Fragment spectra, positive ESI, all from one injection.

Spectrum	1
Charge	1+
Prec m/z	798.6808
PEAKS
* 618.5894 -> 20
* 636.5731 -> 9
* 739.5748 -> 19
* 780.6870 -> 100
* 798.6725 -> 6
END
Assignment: Best ion formula, uncertain: C47H92NO8+. This scan alone may not settle the call. Some main peaks are unassigned, so the spectrum may be mixed. Retention 1441 s.

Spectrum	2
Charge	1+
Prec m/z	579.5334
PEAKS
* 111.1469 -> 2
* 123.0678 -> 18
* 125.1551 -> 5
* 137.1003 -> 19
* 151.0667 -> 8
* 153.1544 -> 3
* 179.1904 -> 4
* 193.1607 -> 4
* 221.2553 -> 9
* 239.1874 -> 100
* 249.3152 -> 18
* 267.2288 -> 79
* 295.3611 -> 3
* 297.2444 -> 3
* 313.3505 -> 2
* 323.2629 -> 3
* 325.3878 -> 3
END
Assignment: Ion formula C37H71O4+; adduct and structure open. This scan alone may not settle the call. Retention 1450 s.

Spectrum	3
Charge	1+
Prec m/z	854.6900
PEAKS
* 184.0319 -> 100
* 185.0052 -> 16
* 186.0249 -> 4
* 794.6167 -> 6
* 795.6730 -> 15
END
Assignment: Tentatively the lipid PC O-42:4 (C50H94NO7P, [M+H]+). The selected precursor is its M+2 isotope peak. Confidence 0.63. Retention 1444 s.

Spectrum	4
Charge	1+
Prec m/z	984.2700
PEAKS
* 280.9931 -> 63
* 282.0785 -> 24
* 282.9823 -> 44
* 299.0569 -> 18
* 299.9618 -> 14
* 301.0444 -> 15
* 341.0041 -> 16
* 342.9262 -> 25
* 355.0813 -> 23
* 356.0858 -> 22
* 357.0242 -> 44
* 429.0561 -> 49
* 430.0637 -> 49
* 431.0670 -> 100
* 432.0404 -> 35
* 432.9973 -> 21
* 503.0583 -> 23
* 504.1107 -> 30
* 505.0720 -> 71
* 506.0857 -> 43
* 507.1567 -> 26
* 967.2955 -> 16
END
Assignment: Reads as siloxane background ion. This scan alone may not settle the call. Confidence 0.93. Retention 1481 s.

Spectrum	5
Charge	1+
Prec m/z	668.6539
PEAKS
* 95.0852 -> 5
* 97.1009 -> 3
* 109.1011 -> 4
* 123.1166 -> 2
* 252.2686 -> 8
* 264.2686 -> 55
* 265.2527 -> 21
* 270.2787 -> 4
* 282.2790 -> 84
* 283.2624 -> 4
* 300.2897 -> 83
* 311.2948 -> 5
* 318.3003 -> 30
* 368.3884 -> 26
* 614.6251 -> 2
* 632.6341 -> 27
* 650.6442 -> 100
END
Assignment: Probably Cer 42:0;O3, C42H85NO4, as [M+H]+. Confidence 0.74. Retention 1491 s.
Annotated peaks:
  95.0852 C7H11+
  252.2686 C17H34N+
  264.2686 C18H34N+
  265.2527 C18H33O+
  282.2790 C18H36NO+
  283.2624 C18H35O2+
  300.2897 C18H38NO2+
  311.2948 C20H39O2+
  318.3003 C18H40NO3+
  368.3884 C24H50NO+
  632.6341 C42H82NO2+
  650.6442 C42H84NO3+

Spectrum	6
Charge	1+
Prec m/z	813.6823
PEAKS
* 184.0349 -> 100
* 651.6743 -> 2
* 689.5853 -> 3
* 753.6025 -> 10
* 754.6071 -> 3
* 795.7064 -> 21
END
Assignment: Best ion formula, uncertain: C47H94N2O6P+. Retention 1439 s.

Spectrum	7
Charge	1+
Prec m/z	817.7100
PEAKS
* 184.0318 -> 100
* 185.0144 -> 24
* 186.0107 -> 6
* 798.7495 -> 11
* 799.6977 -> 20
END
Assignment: Best ion formula, uncertain: C47H98N2O6P+. This scan alone may not settle the call. Retention 1453 s.

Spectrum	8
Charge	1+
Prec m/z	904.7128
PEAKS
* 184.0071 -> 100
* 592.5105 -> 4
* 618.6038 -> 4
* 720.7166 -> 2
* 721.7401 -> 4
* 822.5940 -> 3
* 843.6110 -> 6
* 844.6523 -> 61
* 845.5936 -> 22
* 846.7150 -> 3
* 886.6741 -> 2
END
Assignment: Best ion formula, uncertain: C54H99NO7P+. This scan alone may not settle the call. Confidence 0.69. Retention 1444 s.

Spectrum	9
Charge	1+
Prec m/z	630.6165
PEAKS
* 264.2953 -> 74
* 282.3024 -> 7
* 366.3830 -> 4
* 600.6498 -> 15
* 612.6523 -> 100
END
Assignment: Best ion formula, uncertain: C42H80NO2+. Another ion of the same compound would help confirm this. Some main peaks are unassigned, so the spectrum may be mixed. Retention 1466 s.

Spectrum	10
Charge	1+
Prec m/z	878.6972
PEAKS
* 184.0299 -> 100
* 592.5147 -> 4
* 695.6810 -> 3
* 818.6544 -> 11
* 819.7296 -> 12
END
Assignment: Best ion formula, uncertain: C52H97NO7P+. This scan alone may not settle the call. Confidence 0.79. Retention 1446 s.
Annotated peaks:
  818.6544 C50H91O6P+•

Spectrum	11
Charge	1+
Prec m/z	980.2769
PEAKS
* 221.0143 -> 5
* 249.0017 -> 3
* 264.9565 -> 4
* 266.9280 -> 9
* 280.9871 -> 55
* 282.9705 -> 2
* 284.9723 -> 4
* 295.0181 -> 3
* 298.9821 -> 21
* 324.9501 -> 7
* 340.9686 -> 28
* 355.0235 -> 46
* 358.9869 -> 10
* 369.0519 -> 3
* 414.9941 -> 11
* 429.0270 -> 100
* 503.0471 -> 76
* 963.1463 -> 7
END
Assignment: Ion C45H51NNaO22+, likely [M+Na]+ of C45H51NO22; structure open. This scan alone may not settle the call. Confidence 0.89. Retention 1477 s.
Annotated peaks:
  221.0143 C3H9O11+
  284.9723 C6H5O13+
  324.9501 C2H6NaO17+
  429.0270 C14H14NaO14+

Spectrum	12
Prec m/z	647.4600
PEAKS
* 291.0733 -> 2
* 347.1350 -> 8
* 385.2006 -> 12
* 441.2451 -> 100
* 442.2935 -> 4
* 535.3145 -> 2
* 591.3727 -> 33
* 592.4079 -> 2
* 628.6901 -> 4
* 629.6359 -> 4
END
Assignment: Best ion formula, uncertain: C42H64O3P+. This scan alone may not settle the call. Retention 1481 s.

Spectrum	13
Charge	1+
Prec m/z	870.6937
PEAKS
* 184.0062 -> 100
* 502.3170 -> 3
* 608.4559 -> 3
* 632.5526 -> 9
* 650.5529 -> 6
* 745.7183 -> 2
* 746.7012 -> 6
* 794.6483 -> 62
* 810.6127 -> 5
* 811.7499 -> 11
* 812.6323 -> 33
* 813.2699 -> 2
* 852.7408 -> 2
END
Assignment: Best ion formula, uncertain: C50H97NO8P+. This scan alone may not settle the call. Confidence 0.82. Retention 1473 s.
Annotated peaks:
  746.7012 C48H92NO4+
  812.6323 C47H89O8P+•

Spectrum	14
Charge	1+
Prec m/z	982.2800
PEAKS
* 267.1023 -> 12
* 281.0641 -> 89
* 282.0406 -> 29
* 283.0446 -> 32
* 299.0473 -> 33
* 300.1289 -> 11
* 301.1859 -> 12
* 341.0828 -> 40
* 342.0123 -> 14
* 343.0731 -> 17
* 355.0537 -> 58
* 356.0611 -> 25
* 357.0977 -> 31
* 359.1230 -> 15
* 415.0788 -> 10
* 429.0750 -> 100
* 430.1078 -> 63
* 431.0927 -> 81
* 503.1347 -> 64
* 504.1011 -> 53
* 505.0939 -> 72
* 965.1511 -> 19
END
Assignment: Best ion formula, uncertain: C43H52NO25+. Confidence 0.52. Retention 1478 s.
Annotated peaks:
  267.1023 C17H15O3+
  282.0406 C15H8NO5+
  283.0446 C12H11O8+
  300.1289 C10H22NO9+
  356.0611 C14H14NO10+
  357.0977 C19H17O7+
  430.1078 C28H16NO4+
  431.0927 C28H15O5+
  503.1347 C28H23O9+

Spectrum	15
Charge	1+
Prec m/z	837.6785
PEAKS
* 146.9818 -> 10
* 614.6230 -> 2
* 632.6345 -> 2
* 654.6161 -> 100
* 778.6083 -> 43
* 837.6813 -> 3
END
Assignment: Probably SM 42:1;O2, C47H95N2O6P, as [M+Na]+. Confidence 0.83. Retention 1456 s.
Annotated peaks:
  146.9818 C2H5NaO4P+
  778.6083 C44H86NNaO6P+
  837.6813 C47H95N2NaO6P+ (precursor)

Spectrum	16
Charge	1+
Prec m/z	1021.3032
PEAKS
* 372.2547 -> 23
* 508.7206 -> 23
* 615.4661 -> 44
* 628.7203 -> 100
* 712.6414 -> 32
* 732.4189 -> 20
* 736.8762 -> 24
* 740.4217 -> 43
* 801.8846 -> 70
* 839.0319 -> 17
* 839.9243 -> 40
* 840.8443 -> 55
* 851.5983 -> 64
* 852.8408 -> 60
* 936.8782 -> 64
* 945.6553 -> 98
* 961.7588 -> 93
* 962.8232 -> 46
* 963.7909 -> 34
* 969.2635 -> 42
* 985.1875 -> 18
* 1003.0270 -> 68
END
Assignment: Best ion formula, uncertain: C47H54N2NaO22+. Another ion of the same compound would help confirm this. Some main peaks are unassigned, so the spectrum may be mixed. Retention 1477 s.

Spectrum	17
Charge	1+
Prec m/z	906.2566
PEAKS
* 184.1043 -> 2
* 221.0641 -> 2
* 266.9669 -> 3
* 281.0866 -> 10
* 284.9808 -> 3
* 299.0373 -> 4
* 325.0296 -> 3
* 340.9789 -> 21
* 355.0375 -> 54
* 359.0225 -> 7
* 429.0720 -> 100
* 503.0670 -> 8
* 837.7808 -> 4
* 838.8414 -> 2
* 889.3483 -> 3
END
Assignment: Reads as siloxane background ion. This scan alone may not settle the call. Confidence 0.93. Retention 1455 s.

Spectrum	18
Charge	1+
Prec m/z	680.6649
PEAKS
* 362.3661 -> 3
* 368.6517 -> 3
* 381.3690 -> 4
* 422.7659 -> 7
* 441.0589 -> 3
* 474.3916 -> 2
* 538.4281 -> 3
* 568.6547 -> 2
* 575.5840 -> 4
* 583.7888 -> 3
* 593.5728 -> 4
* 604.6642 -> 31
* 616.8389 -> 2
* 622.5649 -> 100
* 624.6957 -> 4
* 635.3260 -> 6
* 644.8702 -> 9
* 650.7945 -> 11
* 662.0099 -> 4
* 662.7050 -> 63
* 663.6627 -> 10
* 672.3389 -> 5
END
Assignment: Reads as inorganic or metal-containing ion. Confidence 0.65. Retention 1472 s.

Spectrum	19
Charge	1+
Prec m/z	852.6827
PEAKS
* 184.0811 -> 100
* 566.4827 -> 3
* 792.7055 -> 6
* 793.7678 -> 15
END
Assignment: Best ion formula, uncertain: C50H95NO7P+. This scan alone may not settle the call. Retention 1450 s.

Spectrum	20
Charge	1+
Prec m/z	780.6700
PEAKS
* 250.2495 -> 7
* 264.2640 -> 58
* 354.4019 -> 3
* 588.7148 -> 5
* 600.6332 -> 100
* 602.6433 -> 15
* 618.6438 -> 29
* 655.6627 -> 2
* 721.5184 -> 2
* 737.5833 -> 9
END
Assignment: Ion formula C47H90NO7+; adduct and structure open. This scan alone may not settle the call. Retention 1442 s.

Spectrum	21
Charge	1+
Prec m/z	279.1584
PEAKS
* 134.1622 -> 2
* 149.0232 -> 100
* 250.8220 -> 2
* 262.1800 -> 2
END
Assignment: Ion C16H23O4+, likely [M+H]+ of C16H22O4; structure open. Likely class: Benzene and substituted derivatives. Confidence 0.77. Retention 1483 s.
Annotated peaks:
  149.0232 C8H5O3+
Candidates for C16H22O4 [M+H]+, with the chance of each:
  Dibutyl phthalate, CCCCOC(=O)c1ccccc1C(=O)OCCCC, p=27%
  Diisobutyl phthalate, CC(C)COC(=O)c1ccccc1C(=O)OCC(C)C, p=7%
  Octyl hydrogen phthalate, CCCCCCCCOC(=O)c1ccccc1C(=O)O, p=7%
  none of these, p=59%

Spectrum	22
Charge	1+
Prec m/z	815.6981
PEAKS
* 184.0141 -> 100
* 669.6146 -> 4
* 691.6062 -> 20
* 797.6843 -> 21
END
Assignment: Best ion formula, uncertain: C47H96N2O6P+. Retention 1443 s.

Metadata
Species: Homo sapiens
Instrument: LTQ Velos ETD
Method: LC-MS/MS lipidomics positive mode
Material: blood plasma
Clinical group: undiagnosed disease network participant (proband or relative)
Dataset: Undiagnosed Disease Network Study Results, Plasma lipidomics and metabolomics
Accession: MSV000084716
